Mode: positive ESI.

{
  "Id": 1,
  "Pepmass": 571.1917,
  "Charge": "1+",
  "peaks": [[169.088, 4.43, "C9H13O3+"], [206.064, 6.41, "C11H12NOS+"], [217.056, 3.03], [234.058, 10.41], [323.154, 19.82], [325.092, 2.67], [338.177, 100.00], [339.180, 12.79], [342.094, 2.50], [356.099, 2.79], [371.121, 7.58, "C23H19N2OS+"]]
}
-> C29H35N2O6S2+; most likely C29H34N2O6S2 as [M+H]+. No structure assigned. (p = 0.79). Retention 20.6 min.

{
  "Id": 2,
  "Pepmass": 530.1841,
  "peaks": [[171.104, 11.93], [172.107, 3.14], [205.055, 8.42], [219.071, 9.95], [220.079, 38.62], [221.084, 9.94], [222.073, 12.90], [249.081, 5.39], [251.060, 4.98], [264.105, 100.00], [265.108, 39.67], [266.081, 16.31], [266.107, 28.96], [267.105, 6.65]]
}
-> Ranked ion formulas (unconfirmed): C27H32NO8S+ (97% of fragment height). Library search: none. Retention 20.6 min.

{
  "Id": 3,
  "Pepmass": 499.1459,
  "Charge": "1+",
  "peaks": [[157.088, 2.57], [160.076, 4.55, "C10H10NO+"], [170.096, 20.54, "C12H12N+"], [171.104, 58.06], [172.107, 3.47], [174.013, 9.22], [174.091, 15.62], [175.098, 3.07], [186.091, 15.72, "C12H12NO+"], [187.097, 2.67], [203.094, 19.69], [218.063, 21.22, "C12H12NOS+"], [219.070, 9.66], [221.050, 15.59, "C9H9N4OS+"], [234.058, 5.42, "C12H12NO2S+"], [235.066, 28.47, "C10H11N4OS+"], [236.074, 100.00], [237.077, 6.12], [263.097, 9.48, "C12H15N4OS+"], [264.102, 3.55], [265.088, 15.98], [499.147, 2.47, "precursor"]]
}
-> Tentative composition C24H27N4O4S2+. (p = 0.61). Retention 20.9 min.

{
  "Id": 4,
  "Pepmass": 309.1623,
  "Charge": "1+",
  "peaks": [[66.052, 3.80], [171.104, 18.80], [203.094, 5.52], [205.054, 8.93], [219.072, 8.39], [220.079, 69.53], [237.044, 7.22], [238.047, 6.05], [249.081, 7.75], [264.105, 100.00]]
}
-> Losses from the precursor: C2H7N to 264.105. Ranked ion formulas (unconfirmed): C16H25N2O2S+ (83% of fragment height). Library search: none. Retention 21.0 min.

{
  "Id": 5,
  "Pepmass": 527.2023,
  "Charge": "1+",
  "peaks": [[171.104, 27.34], [203.094, 5.17, "C10H19S2+"], [205.055, 6.67, "C8H13O4S+"], [219.071, 7.95, "C9H15O4S+"], [220.079, 46.46], [236.074, 12.02], [249.081, 7.68], [264.105, 100.00], [265.108, 8.96]]
}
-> Tentative composition C28H35N2O4S2+. (p = 0.69). Retention 21.3 min.

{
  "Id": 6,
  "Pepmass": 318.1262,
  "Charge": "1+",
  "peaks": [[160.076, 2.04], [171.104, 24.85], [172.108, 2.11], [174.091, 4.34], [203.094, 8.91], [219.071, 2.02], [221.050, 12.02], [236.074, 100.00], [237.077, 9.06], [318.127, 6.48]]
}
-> C16H20N3O2S+; most likely C16H19N3O2S as [M+H]+. No structure assigned. This scan alone may not settle the call. (p = 0.89). Retention 21.4 min.

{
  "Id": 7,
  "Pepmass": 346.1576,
  "peaks": [[112.099, 1.38], [132.081, 1.20, "C9H10N+"], [146.096, 1.18], [157.089, 1.64], [160.076, 2.61, "C10H10NO+"], [170.096, 17.65, "C12H12N+"], [171.104, 29.57], [172.107, 1.95], [174.091, 11.90], [175.099, 1.42], [186.091, 1.49, "C12H12NO+"], [202.086, 1.53, "C12H12NO2+"], [203.094, 10.36], [210.115, 3.71], [219.071, 4.19], [234.058, 2.74, "C12H12NO2S+"], [235.066, 4.13], [236.074, 3.47], [252.149, 2.27, "C16H18N3+"], [267.172, 1.98], [331.135, 7.23], [346.158, 100.00, "precursor"]]
}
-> C18H24N3O2S+; most likely C18H23N3O2S as [M+H]+. No structure assigned. (p = 0.75). Retention 21.7 min.

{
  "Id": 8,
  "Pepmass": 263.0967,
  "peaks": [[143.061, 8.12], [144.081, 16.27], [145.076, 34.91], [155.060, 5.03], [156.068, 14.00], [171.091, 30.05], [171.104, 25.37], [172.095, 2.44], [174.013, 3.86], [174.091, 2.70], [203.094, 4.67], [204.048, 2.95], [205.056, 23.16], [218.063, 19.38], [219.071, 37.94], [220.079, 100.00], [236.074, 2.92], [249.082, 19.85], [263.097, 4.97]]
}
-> Ranked ion formulas (unconfirmed): C12H15N4OS+ (98% of fragment height); C14H16ClN2O+ (95% of fragment height). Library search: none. Retention 21.7 min.

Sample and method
Source given for the study: environmental samples
This injection: method: carbonyl derivatization
Title: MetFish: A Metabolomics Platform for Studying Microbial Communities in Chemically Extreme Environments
